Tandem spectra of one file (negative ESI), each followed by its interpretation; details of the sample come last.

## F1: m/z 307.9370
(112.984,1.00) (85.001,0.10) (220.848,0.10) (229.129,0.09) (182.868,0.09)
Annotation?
Likely inorganic or metal-containing ion. Retention time: 0.1 min. CE 21.5.

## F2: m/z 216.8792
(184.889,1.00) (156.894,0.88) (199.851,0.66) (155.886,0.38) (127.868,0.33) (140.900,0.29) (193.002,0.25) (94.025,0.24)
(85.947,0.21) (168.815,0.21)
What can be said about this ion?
Likely inorganic or metal-containing ion. Retention time: 0.5 min. CE 21.5.

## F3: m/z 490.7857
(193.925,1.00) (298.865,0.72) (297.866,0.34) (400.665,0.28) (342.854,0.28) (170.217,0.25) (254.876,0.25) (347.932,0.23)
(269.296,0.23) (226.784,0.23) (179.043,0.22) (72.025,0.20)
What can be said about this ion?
Likely inorganic or metal-containing ion. Retention time: 0.7 min. CE 21.5.

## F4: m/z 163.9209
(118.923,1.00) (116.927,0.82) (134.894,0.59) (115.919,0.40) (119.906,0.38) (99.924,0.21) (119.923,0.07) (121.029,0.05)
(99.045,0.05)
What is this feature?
Likely inorganic or metal-containing ion. The spectrum may be mixed. Retention time: 0.8 min. CE 21.5.

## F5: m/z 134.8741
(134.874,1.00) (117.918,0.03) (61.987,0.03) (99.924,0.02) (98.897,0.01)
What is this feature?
Likely inorganic or metal-containing ion. Retention time: 0.9 min. CE 21.5.

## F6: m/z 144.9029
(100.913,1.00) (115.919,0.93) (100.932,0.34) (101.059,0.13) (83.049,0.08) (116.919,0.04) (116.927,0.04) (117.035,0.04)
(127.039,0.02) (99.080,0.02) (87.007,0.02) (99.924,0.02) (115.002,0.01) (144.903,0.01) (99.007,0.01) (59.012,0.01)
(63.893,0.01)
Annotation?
Likely inorganic or metal-containing ion. The spectrum may be mixed. Retention time: 1.0 min. CE 21.5.

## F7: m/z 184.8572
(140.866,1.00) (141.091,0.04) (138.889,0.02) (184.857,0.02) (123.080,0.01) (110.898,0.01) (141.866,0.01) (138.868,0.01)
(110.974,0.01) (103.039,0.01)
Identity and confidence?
Likely inorganic or metal-containing ion. Retention time: 1.0 min. CE 21.5.

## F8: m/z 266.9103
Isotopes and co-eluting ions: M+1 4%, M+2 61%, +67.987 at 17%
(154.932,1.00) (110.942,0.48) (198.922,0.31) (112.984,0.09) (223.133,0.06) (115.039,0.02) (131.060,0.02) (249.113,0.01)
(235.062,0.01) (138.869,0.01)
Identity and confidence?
Likely inorganic or metal-containing ion. Retention time: 1.0 min. CE 21.5.

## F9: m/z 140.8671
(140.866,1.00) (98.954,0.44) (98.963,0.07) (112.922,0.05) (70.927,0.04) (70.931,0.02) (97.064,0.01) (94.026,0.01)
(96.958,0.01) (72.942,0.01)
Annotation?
Likely inorganic or metal-containing ion. Retention time: 1.0 min. CE 21.5.

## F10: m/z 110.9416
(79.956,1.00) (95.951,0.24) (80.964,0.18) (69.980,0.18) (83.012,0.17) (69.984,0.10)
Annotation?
Likely inorganic or metal-containing ion. The spectrum may be mixed. Retention time: 1.0 min. CE 21.5.

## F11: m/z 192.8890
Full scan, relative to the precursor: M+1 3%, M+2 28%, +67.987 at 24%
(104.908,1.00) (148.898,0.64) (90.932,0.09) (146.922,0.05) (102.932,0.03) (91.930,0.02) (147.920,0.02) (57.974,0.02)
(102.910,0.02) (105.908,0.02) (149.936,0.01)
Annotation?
Likely inorganic or metal-containing ion. Retention time: 1.0 min. CE 21.5.

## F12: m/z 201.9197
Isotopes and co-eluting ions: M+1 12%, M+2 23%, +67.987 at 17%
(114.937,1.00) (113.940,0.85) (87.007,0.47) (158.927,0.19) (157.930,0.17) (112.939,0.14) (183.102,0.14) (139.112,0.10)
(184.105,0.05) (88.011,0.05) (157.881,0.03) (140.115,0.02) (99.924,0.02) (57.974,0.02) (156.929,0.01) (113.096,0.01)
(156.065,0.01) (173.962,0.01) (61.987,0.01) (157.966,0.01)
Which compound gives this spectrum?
Likely inorganic or metal-containing ion. Retention time: 1.0 min. CE 21.5.

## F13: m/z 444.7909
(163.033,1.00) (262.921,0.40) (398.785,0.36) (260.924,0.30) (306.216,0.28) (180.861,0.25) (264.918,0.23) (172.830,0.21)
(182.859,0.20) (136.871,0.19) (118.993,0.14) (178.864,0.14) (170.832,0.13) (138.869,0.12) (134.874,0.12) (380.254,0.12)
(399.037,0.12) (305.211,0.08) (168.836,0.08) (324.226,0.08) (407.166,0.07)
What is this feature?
Likely inorganic or metal-containing ion. The spectrum may be mixed. Retention time: 1.0 min. CE 21.5.

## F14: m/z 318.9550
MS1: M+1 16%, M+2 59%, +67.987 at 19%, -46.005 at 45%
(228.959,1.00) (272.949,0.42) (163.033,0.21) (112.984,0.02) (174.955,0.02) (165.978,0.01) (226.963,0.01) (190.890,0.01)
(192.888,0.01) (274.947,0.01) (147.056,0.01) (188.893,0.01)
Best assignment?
Likely inorganic or metal-containing ion. Retention time: 1.0 min. CE 21.5.

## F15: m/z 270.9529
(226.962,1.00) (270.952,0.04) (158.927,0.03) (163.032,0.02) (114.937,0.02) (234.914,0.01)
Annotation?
Likely inorganic or metal-containing ion. The spectrum may be mixed. Retention time: 1.0 min. CE 21.5.

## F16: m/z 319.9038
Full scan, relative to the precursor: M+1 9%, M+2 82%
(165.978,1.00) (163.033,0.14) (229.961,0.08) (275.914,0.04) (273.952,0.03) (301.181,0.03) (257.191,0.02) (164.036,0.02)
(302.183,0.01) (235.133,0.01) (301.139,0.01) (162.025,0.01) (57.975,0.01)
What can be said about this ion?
Formula candidates: C6H4Cl2NO8S- (score 0.18, explains 39%). Retention time: 1.1 min. CE 21.5.

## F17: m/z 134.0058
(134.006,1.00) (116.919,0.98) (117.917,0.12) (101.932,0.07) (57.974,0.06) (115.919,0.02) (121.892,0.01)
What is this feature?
Likely inorganic or metal-containing ion. Retention time: 1.1 min. CE 21.5.

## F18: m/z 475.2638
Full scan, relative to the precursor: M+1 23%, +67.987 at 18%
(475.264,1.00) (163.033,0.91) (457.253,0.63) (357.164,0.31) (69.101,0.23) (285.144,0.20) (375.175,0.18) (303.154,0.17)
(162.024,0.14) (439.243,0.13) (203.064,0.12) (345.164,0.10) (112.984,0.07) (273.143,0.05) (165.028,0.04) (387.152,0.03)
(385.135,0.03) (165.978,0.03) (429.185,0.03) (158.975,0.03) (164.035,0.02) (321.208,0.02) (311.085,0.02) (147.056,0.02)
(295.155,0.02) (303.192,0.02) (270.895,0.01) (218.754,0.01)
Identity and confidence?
Mass differences fit H2O to 457.253, 2 H2O to 439.243. Retention time: 1.2 min. CE 21.5.

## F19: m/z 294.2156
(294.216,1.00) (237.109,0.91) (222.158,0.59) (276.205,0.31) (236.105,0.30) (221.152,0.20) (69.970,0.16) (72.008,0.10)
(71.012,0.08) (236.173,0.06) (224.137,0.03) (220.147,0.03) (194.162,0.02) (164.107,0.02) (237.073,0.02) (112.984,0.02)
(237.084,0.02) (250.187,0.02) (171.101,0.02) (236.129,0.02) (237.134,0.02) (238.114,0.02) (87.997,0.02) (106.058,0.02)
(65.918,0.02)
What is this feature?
The ion is C18H29O3-. What was isolated is the M+1 isotope of that ion. The spectrum may be mixed. Retention time: 1.4 min. CE 21.5.

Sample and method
Sample origin: Solanum lycopersicum
Instrument: Thermo Q Exactive Plus Orbitrap
Preparation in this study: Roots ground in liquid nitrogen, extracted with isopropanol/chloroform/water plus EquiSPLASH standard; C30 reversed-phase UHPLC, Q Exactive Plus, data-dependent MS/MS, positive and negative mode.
Treatment: control (no waterlogging)
Strain: Moneymaker
Method: C30 reversed phase, negative mode
Extract: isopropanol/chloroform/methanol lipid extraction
Material: roots
Dataset: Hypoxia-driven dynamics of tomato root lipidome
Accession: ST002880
